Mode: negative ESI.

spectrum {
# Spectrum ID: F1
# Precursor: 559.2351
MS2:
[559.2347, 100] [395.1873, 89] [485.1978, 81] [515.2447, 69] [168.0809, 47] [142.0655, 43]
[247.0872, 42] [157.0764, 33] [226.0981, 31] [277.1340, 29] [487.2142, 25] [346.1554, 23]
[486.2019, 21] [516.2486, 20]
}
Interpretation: Best ion formula, uncertain: C34H31N4O4-.
Assigned peaks: 142.0655 C10H8N- | 157.0764 C10H9N2- | 168.0809 C12H10N- | 226.0981 C13H12N3O- | 247.0872 C16H11N2O- | 277.1340 C18H17N2O- | 346.1554 C21H20N3O2- | 395.1873 C25H23N4O- | 485.1978 C31H25N4O2- (loss of C3H6O2) | 487.2142 C31H27N4O2- (loss of C3H4O2) | 515.2447 C33H31N4O2- (loss of CO2) | 559.2347 C34H31N4O4- precursor
